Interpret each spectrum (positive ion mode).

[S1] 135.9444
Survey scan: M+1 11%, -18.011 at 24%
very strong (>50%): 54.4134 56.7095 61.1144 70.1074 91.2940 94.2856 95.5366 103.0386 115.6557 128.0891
Likely inorganic or metal-containing ion. A better scan would help confirm this. Estimated probability 0.75. Elutes at 21.6 min. CE 20.

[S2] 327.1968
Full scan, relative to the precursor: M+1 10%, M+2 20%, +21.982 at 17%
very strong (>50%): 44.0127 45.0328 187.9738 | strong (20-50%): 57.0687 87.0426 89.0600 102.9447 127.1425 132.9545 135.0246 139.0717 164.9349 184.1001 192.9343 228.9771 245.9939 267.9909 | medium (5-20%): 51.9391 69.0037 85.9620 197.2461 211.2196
Small ions: 89.0600 C4H9O2+, 87.0426 C4H7O2+, 57.0687 C4H9+, 45.0328 C2H5O+. Commonly read as 89.0600 (polyethylene glycol unit), though other structures fit. Elutes at 21.8 min. CE 20.

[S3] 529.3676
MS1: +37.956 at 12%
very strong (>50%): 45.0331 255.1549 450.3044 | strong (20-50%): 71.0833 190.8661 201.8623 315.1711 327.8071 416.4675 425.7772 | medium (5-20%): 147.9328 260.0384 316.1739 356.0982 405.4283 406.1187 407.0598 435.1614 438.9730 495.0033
Small ions: 71.0833 C5H11+, 45.0331 C2H5O+. Elutes at 21.9 min. CE 20.

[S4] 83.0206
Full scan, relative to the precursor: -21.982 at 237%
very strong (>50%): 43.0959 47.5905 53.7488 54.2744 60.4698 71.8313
Tentative composition CH4N2NaO+. This ion alone may not settle the call. Much of the strong signal is not assigned to this ion. Elutes at 22.0 min. CE 20.

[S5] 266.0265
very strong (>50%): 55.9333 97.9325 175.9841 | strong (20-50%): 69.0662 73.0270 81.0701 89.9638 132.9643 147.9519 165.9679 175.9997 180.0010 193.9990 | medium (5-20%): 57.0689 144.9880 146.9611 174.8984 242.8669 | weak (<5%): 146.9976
Small ions: 73.0270 C3H5O2+, 57.0689 C4H9+. Elutes at 22.0 min. CE 20.

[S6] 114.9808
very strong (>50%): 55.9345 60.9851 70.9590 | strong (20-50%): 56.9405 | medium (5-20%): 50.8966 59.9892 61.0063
Likely inorganic or metal-containing ion. Estimated probability 0.65. Elutes at 22.5 min. CE 20.

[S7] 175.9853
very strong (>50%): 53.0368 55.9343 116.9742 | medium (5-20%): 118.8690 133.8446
Likely inorganic or metal-containing ion. Estimated probability 0.65. Elutes at 22.6 min. CE 20.

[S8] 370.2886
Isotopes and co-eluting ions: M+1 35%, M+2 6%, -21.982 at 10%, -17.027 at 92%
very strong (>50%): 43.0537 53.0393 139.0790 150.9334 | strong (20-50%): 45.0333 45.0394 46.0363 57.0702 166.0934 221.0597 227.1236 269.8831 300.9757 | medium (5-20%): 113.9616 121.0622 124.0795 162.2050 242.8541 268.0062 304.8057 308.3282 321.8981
Tentative composition C21H40NO4+. A better scan would help confirm this. Much of the strong signal is not assigned to this ion. Elutes at 22.7 min. CE 20.

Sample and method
Species: Homo sapiens
MS platform: Bruker TIMS tof MS
This injection: material: urine; extract: FASP filtrate; sample source: Urine; chromatography: Reversed phase; Bruker Intensity Solo 1.8 C18-2 (2.1 × 100 mm 1.8 μm 90 Å); factor: Metabolite peak Area
Title: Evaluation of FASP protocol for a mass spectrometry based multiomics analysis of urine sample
